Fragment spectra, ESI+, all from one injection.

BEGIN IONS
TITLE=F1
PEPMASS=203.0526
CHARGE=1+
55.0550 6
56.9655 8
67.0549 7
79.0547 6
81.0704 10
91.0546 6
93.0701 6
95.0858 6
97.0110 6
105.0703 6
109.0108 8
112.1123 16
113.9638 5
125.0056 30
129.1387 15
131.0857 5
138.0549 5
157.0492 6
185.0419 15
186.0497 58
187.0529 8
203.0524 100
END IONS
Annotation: Likely Diphenylsulfoxide, [O-][S+](c1ccccc1)c1ccccc1 (C12H10OS, [M+H]+). Eluted at 152 s.
Peaks: 55.0550 C4H7+; 67.0549 C5H7+; 79.0547 C6H7+ from *c1ccccc1; 91.0546 C7H7+; 97.0110 C5H5S+; 105.0703 C8H9+ (loss of C4H2OS); 109.0108 C6H5S+ (loss of C6H6O); 125.0056 C6H5OS+ from *[S+]([O-])c1ccccc1; 131.0857 C10H11+ (loss of C2OS); 185.0419 C12H9S+ (loss of H2O); 186.0497 C12H10S+•; 203.0524 precursor
Candidates for C12H10OS [M+H]+, with the chance of each: 80% Diphenylsulfoxide, [O-][S+](c1ccccc1)c1ccccc1; 20% something else

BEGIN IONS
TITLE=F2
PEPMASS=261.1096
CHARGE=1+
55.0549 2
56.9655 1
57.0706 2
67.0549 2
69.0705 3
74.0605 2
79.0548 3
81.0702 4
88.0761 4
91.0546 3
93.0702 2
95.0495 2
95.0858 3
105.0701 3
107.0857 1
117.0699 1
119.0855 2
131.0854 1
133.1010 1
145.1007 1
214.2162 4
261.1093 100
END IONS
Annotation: Fragments with one fitting formula: 133.1010 C10H13+, 131.0854 C10H11+, 119.0855 C9H11+, 117.0699 C9H9+, 107.0857 C8H11+, 105.0701 C8H9+, 95.0858 C7H11+, 95.0495 C6H7O+, 93.0702 C7H9+, 91.0546 C7H7+, 88.0761 C4H10NO+, 81.0702 C6H9+, 79.0548 C6H7+, 74.0605 C3H8NO+, 69.0705 C5H9+, 67.0549 C5H7+, 57.0706 C4H9+, 55.0549 C4H7+. Eluted at 153 s.

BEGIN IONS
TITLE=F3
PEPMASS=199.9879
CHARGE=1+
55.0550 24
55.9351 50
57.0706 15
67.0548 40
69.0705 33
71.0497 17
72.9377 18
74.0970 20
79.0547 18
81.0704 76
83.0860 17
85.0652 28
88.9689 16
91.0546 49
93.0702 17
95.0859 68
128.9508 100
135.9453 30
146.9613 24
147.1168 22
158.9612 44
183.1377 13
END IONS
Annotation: Reads as iron adduct ion (FeC5H8N2O3+). Eluted at 151 s.

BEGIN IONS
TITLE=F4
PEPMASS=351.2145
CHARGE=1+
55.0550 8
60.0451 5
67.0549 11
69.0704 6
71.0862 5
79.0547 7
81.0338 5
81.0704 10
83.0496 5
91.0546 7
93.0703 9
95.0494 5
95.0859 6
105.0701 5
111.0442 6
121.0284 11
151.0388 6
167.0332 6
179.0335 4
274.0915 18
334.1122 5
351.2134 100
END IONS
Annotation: Fragments with one fitting formula: 111.0442 C6H7O2+, 105.0701 C8H9+, 95.0859 C7H11+, 95.0494 C6H7O+, 93.0703 C7H9+, 91.0546 C7H7+, 83.0496 C5H7O+, 81.0704 C6H9+, 81.0338 C5H5O+, 79.0547 C6H7+, 71.0862 C5H11+, 69.0704 C5H9+, 67.0549 C5H7+, 60.0451 C2H6NO+, 55.0550 C4H7+. Eluted at 150 s.

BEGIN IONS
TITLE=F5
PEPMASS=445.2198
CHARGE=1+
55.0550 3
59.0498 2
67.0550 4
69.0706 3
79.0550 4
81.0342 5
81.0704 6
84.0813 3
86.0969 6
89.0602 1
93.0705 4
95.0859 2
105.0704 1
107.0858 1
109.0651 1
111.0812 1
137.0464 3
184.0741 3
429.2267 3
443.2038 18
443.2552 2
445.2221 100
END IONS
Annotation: Fragments with one fitting formula: 137.0464 C5H5N4O+, 111.0812 C7H11O+, 109.0651 C7H9O+, 107.0858 C8H11+, 105.0704 C8H9+, 95.0859 C7H11+, 93.0705 C7H9+, 89.0602 C4H9O2+, 86.0969 C5H12N+, 84.0813 C5H10N+, 81.0704 C6H9+, 81.0342 C5H5O+, 79.0550 C6H7+, 69.0706 C5H9+, 67.0550 C5H7+, 59.0498 C3H7O+, 55.0550 C4H7+. Formula candidates: C21H29N6O5+ 0.10. Eluted at 150 s.

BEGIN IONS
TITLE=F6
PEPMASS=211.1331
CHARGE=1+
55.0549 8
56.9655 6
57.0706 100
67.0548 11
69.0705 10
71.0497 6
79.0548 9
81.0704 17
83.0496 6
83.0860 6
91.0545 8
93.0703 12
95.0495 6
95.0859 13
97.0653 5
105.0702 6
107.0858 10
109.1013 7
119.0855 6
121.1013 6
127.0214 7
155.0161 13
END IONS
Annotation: Ion C12H19O3+, likely [M+H]+ of C12H18O3; structure open. A better scan would help confirm this. Eluted at 150 s.
Peaks: 55.0549 C4H7+; 57.0706 C4H9+; 67.0548 C5H7+; 69.0705 C5H9+; 71.0497 C4H7O+; 79.0548 C6H7+; 81.0704 C6H9+; 83.0496 C5H7O+; 83.0860 C6H11+; 91.0545 C7H7+; 93.0703 C7H9+; 95.0495 C6H7O+; 95.0859 C7H11+; 97.0653 C6H9O+; 105.0702 C8H9+; 107.0858 C8H11+; 109.1013 C8H13+; 119.0855 C9H11+ (loss of C3H8O3); 121.1013 C9H13+ (loss of C3H6O3)
Candidates for C12H18O3 [M+H]+, with the chance of each: 12% 2-furan-octanoic acid, O=C(O)CCCCCCCc1ccco1; 88% something else

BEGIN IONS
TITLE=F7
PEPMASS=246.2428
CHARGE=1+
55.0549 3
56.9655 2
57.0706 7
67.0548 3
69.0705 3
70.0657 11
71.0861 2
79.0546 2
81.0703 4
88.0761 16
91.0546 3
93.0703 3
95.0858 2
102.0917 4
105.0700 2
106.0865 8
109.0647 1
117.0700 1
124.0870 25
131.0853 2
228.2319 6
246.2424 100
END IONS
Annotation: Ion formula C14H32NO2+; adduct and structure open. Eluted at 150 s.
Peaks: 55.0549 C4H7+; 57.0706 C4H9+; 67.0548 C5H7+; 69.0705 C5H9+; 71.0861 C5H11+; 79.0546 C6H7+; 81.0703 C6H9+; 93.0703 C7H9+; 95.0858 C7H11+; 228.2319 C14H30NO+ (loss of H2O); 246.2424 precursor

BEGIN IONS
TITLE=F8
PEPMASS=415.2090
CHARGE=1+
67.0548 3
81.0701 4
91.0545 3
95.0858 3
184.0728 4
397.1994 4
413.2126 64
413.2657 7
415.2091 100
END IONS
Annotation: Ion C22H32NaO6+, likely [M+Na]+ of C22H32O6; structure open. Eluted at 150 s.

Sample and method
Sample origin: Mus musculus
Mass spectrometer: Q Exactive
Sample metadata: method: C8 column, positive mode, Q Exactive; extract: dichloromethane-methanol (3:1); material: heart slices
Data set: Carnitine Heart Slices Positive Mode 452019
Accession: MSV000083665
